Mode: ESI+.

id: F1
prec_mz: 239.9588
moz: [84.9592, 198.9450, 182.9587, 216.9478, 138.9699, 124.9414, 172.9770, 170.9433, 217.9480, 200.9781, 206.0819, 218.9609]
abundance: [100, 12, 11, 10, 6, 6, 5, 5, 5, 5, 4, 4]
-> Likely inorganic or metal-containing ion. (p = 0.80). tR 0.7 min.

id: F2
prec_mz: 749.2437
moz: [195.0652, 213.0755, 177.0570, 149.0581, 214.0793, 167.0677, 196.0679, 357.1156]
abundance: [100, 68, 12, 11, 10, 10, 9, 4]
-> Tentative composition C32H45O20+. This scan alone may not settle the call. (p = 0.88). tR 1.1 min.
Candidates for C16H22O10 [2M+H]+, with the chance of each: 0.30 Swertiamarin, C=CC1C(OC2OC(CO)C(O)C(O)C2O)OC=C2C(=O)OCCC21O; 0.06 CC1CC(=O)C2(O)C(C=O)=COC(OC3OC(CO)C(O)C(O)C3O)C12 (in silico); 0.64 something else
Peaks: 149.0581 = C9H9O2+; 195.0652 = C10H11O4+; 213.0755 = C10H13O5+

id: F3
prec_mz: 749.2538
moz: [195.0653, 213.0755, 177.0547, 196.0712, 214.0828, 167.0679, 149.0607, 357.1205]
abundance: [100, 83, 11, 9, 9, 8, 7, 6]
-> Tentative composition C32H45O20+. (p = 0.90). tR 1.1 min.
Candidates for C16H22O10 [2M+H]+, with the chance of each: 0.30 Swertiamarin, C=CC1C(OC2OC(CO)C(O)C(O)C2O)OC=C2C(=O)OCCC21O; 0.08 CC1CC(=O)C2(O)C(C=O)=COC(OC3OC(CO)C(O)C(O)C3O)C12 (in silico); 0.62 something else
Peaks: 149.0607 = C9H9O2+; 177.0547 = C10H9O3+; 195.0653 = C10H11O4+; 213.0755 = C10H13O5+; 357.1205 = C16H21O9+

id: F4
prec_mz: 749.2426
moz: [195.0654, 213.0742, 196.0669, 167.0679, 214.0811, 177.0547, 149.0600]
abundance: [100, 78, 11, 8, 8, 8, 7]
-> Tentative composition C32H45O20+. This scan alone may not settle the call. (p = 0.88). tR 1.1 min.
Candidates for C16H22O10 [2M+H]+, with the chance of each: 0.30 Swertiamarin, C=CC1C(OC2OC(CO)C(O)C(O)C2O)OC=C2C(=O)OCCC21O; 0.06 CC1CC(=O)C2(O)C(C=O)=COC(OC3OC(CO)C(O)C(O)C3O)C12 (in silico); 0.64 something else
Peaks: 149.0600 = C9H9O2+; 177.0547 = C10H9O3+; 195.0654 = C10H11O4+; 213.0742 = C10H13O5+

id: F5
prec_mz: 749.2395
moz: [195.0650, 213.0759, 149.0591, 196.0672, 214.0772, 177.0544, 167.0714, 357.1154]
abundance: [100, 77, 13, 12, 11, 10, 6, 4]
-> Tentative composition C32H45O20+. This scan alone may not settle the call. (p = 0.87). tR 1.1 min.
Candidates for C16H22O10 [2M+H]+, with the chance of each: 0.30 Swertiamarin, C=CC1C(OC2OC(CO)C(O)C(O)C2O)OC=C2C(=O)OCCC21O; 0.06 CC1CC(=O)C2(O)C(C=O)=COC(OC3OC(CO)C(O)C(O)C3O)C12 (in silico); 0.64 something else
Peaks: 149.0591 = C9H9O2+; 167.0714 = C9H11O3+; 177.0544 = C10H9O3+; 195.0650 = C10H11O4+; 213.0759 = C10H13O5+

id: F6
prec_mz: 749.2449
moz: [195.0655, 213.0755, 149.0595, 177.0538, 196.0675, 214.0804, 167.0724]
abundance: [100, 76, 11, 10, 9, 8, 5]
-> Tentative composition C32H45O20+. This scan alone may not settle the call. (p = 0.88). tR 1.2 min.
Candidates for C16H22O10 [2M+H]+, with the chance of each: 0.30 Swertiamarin, C=CC1C(OC2OC(CO)C(O)C(O)C2O)OC=C2C(=O)OCCC21O; 0.06 CC1CC(=O)C2(O)C(C=O)=COC(OC3OC(CO)C(O)C(O)C3O)C12 (in silico); 0.64 something else
Peaks: 149.0595 = C9H9O2+; 177.0538 = C10H9O3+; 195.0655 = C10H11O4+; 213.0755 = C10H13O5+

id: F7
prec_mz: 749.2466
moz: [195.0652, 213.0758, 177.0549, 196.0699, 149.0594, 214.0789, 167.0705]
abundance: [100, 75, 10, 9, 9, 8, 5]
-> Tentative composition C32H45O20+. This scan alone may not settle the call. (p = 0.87). tR 1.2 min.
Candidates for C16H22O10 [2M+H]+, with the chance of each: 0.30 Swertiamarin, C=CC1C(OC2OC(CO)C(O)C(O)C2O)OC=C2C(=O)OCCC21O; 0.06 CC1CC(=O)C2(O)C(C=O)=COC(OC3OC(CO)C(O)C(O)C3O)C12 (in silico); 0.64 something else
Peaks: 149.0594 = C9H9O2+; 167.0705 = C9H11O3+; 177.0549 = C10H9O3+; 195.0652 = C10H11O4+; 213.0758 = C10H13O5+

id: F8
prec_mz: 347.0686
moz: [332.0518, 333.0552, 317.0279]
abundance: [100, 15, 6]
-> Likely metal adduct ion. This scan alone may not settle the call. (p = 0.54). tR 8.8 min.

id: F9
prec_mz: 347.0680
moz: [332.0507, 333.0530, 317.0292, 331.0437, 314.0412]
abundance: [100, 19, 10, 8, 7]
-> Likely metal adduct ion. This scan alone may not settle the call. (p = 0.52). tR 8.8 min.

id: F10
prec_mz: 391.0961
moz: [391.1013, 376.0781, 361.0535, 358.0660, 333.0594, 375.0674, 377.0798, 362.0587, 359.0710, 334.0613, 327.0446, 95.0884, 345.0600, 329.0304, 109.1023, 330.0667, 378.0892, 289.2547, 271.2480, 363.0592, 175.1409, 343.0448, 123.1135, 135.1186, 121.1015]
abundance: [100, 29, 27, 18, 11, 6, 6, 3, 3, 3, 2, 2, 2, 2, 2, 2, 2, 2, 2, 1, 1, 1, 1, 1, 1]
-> Likely metal adduct ion. (p = 0.60). tR 10.2 min.

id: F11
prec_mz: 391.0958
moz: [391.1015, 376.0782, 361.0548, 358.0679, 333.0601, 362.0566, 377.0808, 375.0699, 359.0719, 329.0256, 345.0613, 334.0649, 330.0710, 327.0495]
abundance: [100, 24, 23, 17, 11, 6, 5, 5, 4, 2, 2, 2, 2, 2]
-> Likely metal adduct ion. (p = 0.60). tR 10.2 min.

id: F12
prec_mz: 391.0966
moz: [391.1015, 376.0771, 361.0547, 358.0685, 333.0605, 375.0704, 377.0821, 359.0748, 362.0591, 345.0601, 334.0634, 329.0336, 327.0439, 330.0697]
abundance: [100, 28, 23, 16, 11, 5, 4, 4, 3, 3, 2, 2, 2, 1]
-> Likely metal adduct ion. (p = 0.60). tR 10.2 min.

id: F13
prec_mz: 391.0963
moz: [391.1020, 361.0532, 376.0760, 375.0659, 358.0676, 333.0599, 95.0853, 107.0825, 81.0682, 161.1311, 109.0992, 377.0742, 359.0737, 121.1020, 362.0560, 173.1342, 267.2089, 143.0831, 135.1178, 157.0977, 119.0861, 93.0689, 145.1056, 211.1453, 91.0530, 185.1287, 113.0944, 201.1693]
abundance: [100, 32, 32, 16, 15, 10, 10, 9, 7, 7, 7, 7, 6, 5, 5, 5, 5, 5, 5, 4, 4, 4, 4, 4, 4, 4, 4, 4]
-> Ion C19H19O9+, likely [M+H]+ of C19H18O9; structure open. (p = 0.73). tR 10.6 min.
Peaks: 81.0682 = C6H9+; 91.0530 = C7H7+; 93.0689 = C7H9+; 95.0853 = C7H11+; 109.0992 = C8H13+; 113.0944 = C7H13O+; 119.0861 = C9H11+; 333.0599 = C16H13O8+ (loss of C3H6O); 361.0532 = C17H13O9+ (loss of C2H6); 391.1020 = C19H19O9+ precursor

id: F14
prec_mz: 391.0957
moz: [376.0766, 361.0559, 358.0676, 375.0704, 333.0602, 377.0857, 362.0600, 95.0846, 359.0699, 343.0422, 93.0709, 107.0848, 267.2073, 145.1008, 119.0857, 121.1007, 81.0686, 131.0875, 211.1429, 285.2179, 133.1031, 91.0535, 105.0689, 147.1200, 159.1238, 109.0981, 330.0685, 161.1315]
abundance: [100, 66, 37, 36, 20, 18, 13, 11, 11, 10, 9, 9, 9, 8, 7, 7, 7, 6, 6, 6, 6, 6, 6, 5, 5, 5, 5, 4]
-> Ion C19H19O9+, likely [M+H]+ of C19H18O9; structure open. (p = 0.73). tR 10.6 min.
Peaks: 81.0686 = C6H9+; 91.0535 = C7H7+; 93.0709 = C7H9+; 95.0846 = C7H11+; 105.0689 = C8H9+; 107.0848 = C8H11+; 119.0857 = C9H11+; 145.1008 = C11H13+; 333.0602 = C16H13O8+ (loss of C3H6O); 343.0422 = C17H11O8+ (loss of C2H8O); 361.0559 = C17H13O9+ (loss of C2H6); 375.0704 = C18H15O9+ (loss of CH4); 377.0857 = C18H17O9+ (loss of CH2)

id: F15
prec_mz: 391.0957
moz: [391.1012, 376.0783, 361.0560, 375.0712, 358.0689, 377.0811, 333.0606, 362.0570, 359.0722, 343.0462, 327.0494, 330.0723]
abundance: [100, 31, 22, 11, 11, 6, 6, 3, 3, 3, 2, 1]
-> Likely metal adduct ion. (p = 0.60). tR 10.6 min.

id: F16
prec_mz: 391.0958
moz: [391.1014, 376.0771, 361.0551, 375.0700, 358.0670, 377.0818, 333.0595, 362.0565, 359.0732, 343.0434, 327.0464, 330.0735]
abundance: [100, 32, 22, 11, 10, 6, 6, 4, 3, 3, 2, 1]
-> Likely metal adduct ion. (p = 0.60). tR 10.7 min.

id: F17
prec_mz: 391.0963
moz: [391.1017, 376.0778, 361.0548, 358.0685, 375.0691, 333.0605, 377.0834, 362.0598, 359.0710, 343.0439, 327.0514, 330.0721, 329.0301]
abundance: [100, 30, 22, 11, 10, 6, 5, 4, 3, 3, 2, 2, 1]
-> Likely metal adduct ion. (p = 0.60). tR 10.7 min.

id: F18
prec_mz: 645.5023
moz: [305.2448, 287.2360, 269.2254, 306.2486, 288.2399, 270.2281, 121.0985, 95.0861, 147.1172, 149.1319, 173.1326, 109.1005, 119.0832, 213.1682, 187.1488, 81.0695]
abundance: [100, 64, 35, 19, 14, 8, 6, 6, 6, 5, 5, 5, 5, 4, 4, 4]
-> Tentative composition C40H69O6+. (p = 0.66). tR 12.0 min.
Peaks: 81.0695 = C6H9+; 95.0861 = C7H11+; 109.1005 = C8H13+; 147.1172 = C11H15+; 149.1319 = C11H17+; 173.1326 = C13H17+; 187.1488 = C14H19+; 269.2254 = C20H29+; 287.2360 = C20H31O+; 305.2448 = C20H33O2+

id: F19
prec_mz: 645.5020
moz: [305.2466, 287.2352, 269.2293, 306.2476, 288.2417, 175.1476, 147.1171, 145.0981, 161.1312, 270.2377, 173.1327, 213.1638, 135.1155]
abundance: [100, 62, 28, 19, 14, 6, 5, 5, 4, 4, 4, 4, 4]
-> Tentative composition C40H69O6+. (p = 0.66). tR 12.0 min.
Peaks: 135.1155 = C10H15+; 147.1171 = C11H15+; 161.1312 = C12H17+; 173.1327 = C13H17+; 175.1476 = C13H19+; 213.1638 = C16H21+; 287.2352 = C20H31O+; 305.2466 = C20H33O2+

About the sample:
Source: Eremophila galeata
MS platform: micrOTOF-Q II
Preparation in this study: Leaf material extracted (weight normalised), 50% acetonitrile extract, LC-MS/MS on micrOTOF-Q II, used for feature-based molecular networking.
Sample: setting: eremean; material: leaf extract; phylogenetic clade: h11
Title: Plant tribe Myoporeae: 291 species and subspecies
